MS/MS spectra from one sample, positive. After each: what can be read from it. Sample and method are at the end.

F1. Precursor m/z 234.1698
{234.170, 100} "C11H24NO4+ precursor"; {217.163, 4}; {216.160, 54} "C11H22NO3+ (H2O lost)"; {216.125, 19}; {216.087, 5}; {211.940, 6}; {198.149, 14} "C11H20NO2+ (2 H2O lost)"; {198.112, 5}; {193.930, 10}; {190.963, 14}; {188.128, 7} "C9H18NO3+ (C2H6O lost)"; {180.138, 3} "C11H18NO+ (3 H2O lost)"; {174.112, 14} "C8H16NO3+ (C3H8O lost)"; {172.952, 50}; {170.117, 3} "C9H16NO2+ (C2H8O2 lost)"; {162.103, 4}; {160.097, 4} "C7H14NO3+ (C4H10O lost)"; {156.102, 4} "C8H14NO2+ (C3H10O2 lost)"; {154.942, 20}; {138.091, 7} "C8H12NO+ (C3H12O3 lost)"; {136.931, 7}; {118.086, 19} "C5H12NO2+"; {116.107, 10} "C6H14NO+"; {102.055, 4} "C4H8NO2+"; {101.060, 22} "C5H9O2+"; {100.076, 16} "C5H10NO+"; {99.080, 23} "C6H11O+"; {98.096, 6} "C6H12N+"; {95.061, 3}; {87.044, 3} "C4H7O2+"; {86.097, 8} "C5H12N+"; {84.081, 5} "C5H10N+"; {83.049, 3} "C5H7O+"; {81.070, 10} "C6H9+"; {57.034, 7} "C3H5O+"; {55.055, 7} "C4H7+"
Which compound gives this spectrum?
C11H24NO4+; most likely C11H23NO4 as [M+H]+. No structure assigned. RT = 0.4 min

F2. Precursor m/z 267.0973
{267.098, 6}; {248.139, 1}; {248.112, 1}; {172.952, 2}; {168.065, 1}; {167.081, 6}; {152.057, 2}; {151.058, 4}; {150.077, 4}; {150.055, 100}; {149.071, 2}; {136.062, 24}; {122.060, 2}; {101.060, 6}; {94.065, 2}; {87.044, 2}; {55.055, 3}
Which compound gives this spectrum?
Tentative formulas, best first: C12H15N2O5+ 0.55. The first would be C12H14N2O5 as [M+H]+. Assuming C12H15N2O5+: fragment formulas: 167.081 C8H11N2O2+, 150.055 C8H8NO2+, 101.060 C5H9O2+. RT = 0.4 min

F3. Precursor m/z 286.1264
{286.127, 100} "C11H21NNaO6+ precursor"; {268.153, 5}; {268.117, 13}; {267.132, 7}; {214.963, 11}; {202.198, 5}; {196.094, 15} "C8H15NNaO3+ (C3H6O3 lost)"; {183.116, 4}; {154.084, 9} "C6H13NNaO2+"; {142.085, 7} "C7H12NO2+"; {135.993, 5}; {119.016, 5}; {113.021, 9} "C3H6NaO3+"; {112.076, 5} "C6H10NO+"; {102.990, 5}; {101.060, 10} "C5H9O2+"; {70.066, 9} "C4H8N+"; {55.055, 5} "C4H7+"; {50.065, 4}
What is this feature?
Ion formula probably C11H21NNaO6+. This ion alone may not settle the call. RT = 0.4 min

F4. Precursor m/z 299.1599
{299.160, 100} "C14H23N2O5+ precursor"; {282.133, 21} "C14H20NO5+ (NH3 lost)"; {281.150, 14} "C14H21N2O4+ (H2O lost)"; {199.109, 9}; {181.097, 8} "C9H13N2O2+"; {146.082, 6} "C6H12NO3+"; {136.062, 49}; {122.045, 8} "C3H8NO4+"; {121.065, 15} "C8H9O+"; {118.086, 11} "C5H12NO2+"; {101.060, 21} "C5H9O2+"; {70.066, 6} "C4H8N+"
Identity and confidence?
Composition C14H23N2O5+; not identified further. A better scan would help confirm this. RT = 0.4 min

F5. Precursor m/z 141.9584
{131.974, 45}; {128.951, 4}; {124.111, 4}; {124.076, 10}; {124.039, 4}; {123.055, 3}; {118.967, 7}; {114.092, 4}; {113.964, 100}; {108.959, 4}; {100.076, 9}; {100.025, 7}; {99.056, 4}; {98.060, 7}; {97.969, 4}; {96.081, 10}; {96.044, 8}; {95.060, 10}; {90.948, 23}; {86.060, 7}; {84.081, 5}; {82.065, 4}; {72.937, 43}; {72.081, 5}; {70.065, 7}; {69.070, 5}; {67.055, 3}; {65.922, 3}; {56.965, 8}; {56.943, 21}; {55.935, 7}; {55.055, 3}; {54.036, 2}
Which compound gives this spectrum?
Reads as inorganic or metal-containing ion. RT = 0.4 min

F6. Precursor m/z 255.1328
{255.134, 100} "C12H19N2O4+ precursor"; {242.009, 4}; {237.123, 8} "C12H17N2O3+ (H2O lost)"; {237.088, 6}; {236.941, 9}; {172.952, 9}; {169.097, 18} "C8H13N2O2+ (C4H6O2 lost)"; {156.065, 4} "C7H10NO3+ (C5H9NO lost)"; {155.081, 7} "C7H11N2O2+"; {152.107, 4} "C9H14NO+"; {152.070, 8} "C8H10NO2+"; {147.189, 4}; {139.050, 7} "C6H7N2O2+"; {133.854, 4}; {123.091, 9} "C7H11N2+"; {116.071, 5} "C5H10NO2+"; {101.060, 11} "C5H9O2+"; {90.109, 3}; {87.044, 7} "C4H7O2+"; {70.065, 4} "C4H8N+"; {68.914, 3}; {55.055, 5} "C4H7+"
Identity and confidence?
Composition C12H19N2O4+; not identified further. A better scan would help confirm this. RT = 0.4 min

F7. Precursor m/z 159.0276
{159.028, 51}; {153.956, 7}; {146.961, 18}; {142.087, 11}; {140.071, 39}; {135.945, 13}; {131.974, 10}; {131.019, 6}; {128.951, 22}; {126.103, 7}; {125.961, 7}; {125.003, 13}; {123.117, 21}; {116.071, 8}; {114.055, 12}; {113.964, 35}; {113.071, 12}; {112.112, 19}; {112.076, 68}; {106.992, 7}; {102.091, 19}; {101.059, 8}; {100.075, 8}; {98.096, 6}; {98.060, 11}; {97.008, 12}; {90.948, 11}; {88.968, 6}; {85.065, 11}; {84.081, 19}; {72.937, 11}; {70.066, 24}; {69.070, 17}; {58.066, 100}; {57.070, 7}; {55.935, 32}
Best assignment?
Unknown. RT = 0.4 min

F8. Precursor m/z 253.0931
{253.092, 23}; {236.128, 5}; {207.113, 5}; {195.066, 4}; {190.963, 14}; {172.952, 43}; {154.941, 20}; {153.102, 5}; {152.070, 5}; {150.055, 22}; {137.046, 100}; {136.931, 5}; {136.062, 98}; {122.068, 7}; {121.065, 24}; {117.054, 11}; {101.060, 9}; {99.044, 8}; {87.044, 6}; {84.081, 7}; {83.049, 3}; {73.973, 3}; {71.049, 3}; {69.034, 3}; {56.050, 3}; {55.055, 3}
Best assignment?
[M+H]+ of C10H12N4O4; a weak lead is Deoxyinosine, O=c1[nH]cnc2c1ncn2C1CC(O)C(CO)O1 or something close to it. RT = 0.5 min

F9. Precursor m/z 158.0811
{158.081, 100} "C7H12NO3+ precursor"; {146.961, 4}; {141.073, 1}; {140.107, 2}; {140.070, 13} "C7H10NO2+ (H2O lost)"; {135.946, 2}; {130.982, 1}; {128.951, 5}; {125.003, 9}; {123.117, 4}; {123.013, 1}; {114.055, 2} "C5H8NO2+ (C2H4O lost)"; {113.071, 1}; {112.112, 4}; {112.076, 26} "C6H10NO+ (CH2O2 lost)"; {106.992, 3}; {102.091, 2} "C5H12NO+ (C2O2 lost)"; {99.005, 1}; {98.096, 3}; {98.060, 2} "C5H8NO+ (C2H4O2 lost)"; {97.065, 1}; {97.008, 3}; {94.065, 1}; {90.948, 1}; {86.096, 1}; {85.065, 1} "C5H9O+ (C2H3NO2 lost)"; {85.034, 1}; {84.081, 4} "C5H10N+ (C2H2O3 lost)"; {72.937, 1}; {70.065, 3} "C4H8N+ (C3H4O3 lost)"; {69.070, 4} "C5H9+ (C2H3NO3 lost)"; {58.066, 15} "C3H8N+"; {57.070, 1}; {56.965, 1}; {56.050, 1}; {55.935, 4}
Annotation?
C7H12NO3+; most likely C7H11NO3 as [M+H]+. No structure assigned. RT = 0.5 min

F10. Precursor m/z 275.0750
{275.075, 10} "C10H12N4NaO4+ precursor"; {258.133, 4}; {238.144, 2}; {230.139, 3}; {190.080, 2}; {186.075, 2}; {172.952, 4}; {168.065, 2}; {159.028, 100} "C5H4N4NaO+"; {144.065, 4} "C6H10NO3+"; {140.071, 7} "C7H10NO2+"; {138.055, 11} "C7H8NO2+"; {130.086, 5}; {128.070, 4}; {126.055, 4} "C6H8NO2+"; {121.152, 2}; {112.076, 7} "C6H10NO+"; {101.060, 5} "C5H9O2+"; {100.076, 3}; {84.081, 7} "C5H10N+"; {71.049, 2}; {60.949, 2}
What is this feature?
[M+Na]+ of C10H12N4O4; a weak lead is Deoxyinosine, O=c1[nH]cnc2c1ncn2C1CC(O)C(CO)O1 or something close to it. RT = 0.5 min.
Structure candidates for C10H12N4O4 [M+Na]+, most likely first: Deoxyinosine, O=c1[nH]cnc2c1ncn2C1CC(O)C(CO)O1 (48%); not listed (52%)

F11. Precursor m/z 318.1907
{318.192, 100} "C15H28NO6+ precursor"; {300.181, 16} "C15H26NO5+ (H2O lost)"; {297.346, 4}; {282.170, 12} "C15H24NO4+ (2 H2O lost)"; {238.296, 4}; {228.124, 4} "C11H18NO4+ (C4H10O2 lost)"; {220.119, 4}; {197.128, 4}; {174.114, 6}; {172.134, 5} "C9H18NO2+"; {158.857, 4}; {148.060, 5} "C5H10NO4+"; {143.118, 5}; {111.044, 4} "C6H7O2+"; {101.060, 5} "C5H9O2+"; {86.096, 10} "C5H12N+"; {84.081, 9} "C5H10N+"; {72.081, 6} "C4H10N+"; {71.077, 3}; {55.055, 3} "C4H7+"
What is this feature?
Ion formula probably C15H28NO6+. RT = 0.5 min

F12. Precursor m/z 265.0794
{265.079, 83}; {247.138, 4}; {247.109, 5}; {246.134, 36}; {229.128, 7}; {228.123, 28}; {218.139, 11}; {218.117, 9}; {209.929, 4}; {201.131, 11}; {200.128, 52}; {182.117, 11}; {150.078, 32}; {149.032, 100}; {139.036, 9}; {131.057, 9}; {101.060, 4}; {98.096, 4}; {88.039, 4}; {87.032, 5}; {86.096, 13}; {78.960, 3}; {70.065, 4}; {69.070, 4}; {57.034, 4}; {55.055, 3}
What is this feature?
[M+Na]+ of C10H14N2O5, probably Thymidine, Cc1cn(C2CC(O)C(CO)O2)c(=O)[nH]c1=O. RT = 0.5 min

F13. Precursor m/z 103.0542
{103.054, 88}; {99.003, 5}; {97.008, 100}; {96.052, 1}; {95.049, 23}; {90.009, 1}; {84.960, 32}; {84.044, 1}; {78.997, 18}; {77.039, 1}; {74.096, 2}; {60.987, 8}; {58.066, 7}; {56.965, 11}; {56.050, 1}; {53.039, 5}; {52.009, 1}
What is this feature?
Composition C8H7+; not identified further. May be an in-source fragment. Much of the strong signal is not assigned to this ion. RT = 0.5 min

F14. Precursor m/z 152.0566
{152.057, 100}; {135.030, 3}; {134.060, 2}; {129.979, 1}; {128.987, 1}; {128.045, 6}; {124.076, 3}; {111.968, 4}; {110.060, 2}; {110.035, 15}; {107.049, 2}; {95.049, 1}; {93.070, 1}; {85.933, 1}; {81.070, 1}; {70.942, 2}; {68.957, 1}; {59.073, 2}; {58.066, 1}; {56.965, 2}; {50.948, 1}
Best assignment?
Composition C5H6N5O+; not identified further. RT = 0.5 min

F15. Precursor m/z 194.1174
{194.118, 100} "C11H16NO2+ precursor"; {188.925, 28}; {170.914, 10}; {162.938, 1}; {148.075, 2}; {136.048, 3}; {135.044, 56} "C8H7O2+ (C3H9N lost)"; {131.134, 1}; {120.080, 1}; {114.072, 1}; {113.964, 1}; {107.049, 4} "C7H7O+ (C4H9NO lost)"; {94.065, 1}; {89.059, 2}; {84.960, 4}; {74.082, 1}; {58.066, 15} "C3H8N+"
What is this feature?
Tentatively (4-carboxyphenyl)methyl-trimethylazanium, C[N+](C)(C)Cc1ccc(C(=O)O)cc1 (C11H16NO2, [M]+). RT = 0.5 min.
Structure candidates for C11H16NO2 [M]+, most likely first: (4-carboxyphenyl)methyl-trimethylazanium, C[N+](C)(C)Cc1ccc(C(=O)O)cc1 (67%); (3-carboxyphenyl)methyl-trimethylazanium, C[N+](C)(C)Cc1cccc(C(=O)O)c1 (3%); not listed (30%)

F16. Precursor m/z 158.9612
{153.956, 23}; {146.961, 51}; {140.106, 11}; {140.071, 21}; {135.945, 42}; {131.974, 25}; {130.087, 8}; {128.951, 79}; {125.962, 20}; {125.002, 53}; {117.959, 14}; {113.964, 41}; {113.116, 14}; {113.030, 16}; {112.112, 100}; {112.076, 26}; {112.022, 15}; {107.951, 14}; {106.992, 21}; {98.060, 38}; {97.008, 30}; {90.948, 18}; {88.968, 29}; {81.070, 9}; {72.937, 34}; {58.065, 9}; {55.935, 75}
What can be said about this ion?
Probably not a sample metabolite as such: iron adduct ion, FeC3H5NO3+. RT = 0.6 min

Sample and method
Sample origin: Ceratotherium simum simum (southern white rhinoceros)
Acquired on: Q Exactive
Study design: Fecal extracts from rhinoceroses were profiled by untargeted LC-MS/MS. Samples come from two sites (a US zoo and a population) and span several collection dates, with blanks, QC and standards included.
Run details: extract: methanol-water (1:1); method: C18 reverse phase, positive ESI, Q Exactive; sex: female; setting: zoo; health: healthy; material: feces; latitude and longitude as deposited: 32.88 N, 117.23 W
Study: SD Zoo - Rhino fecal samples 2019
MassIVE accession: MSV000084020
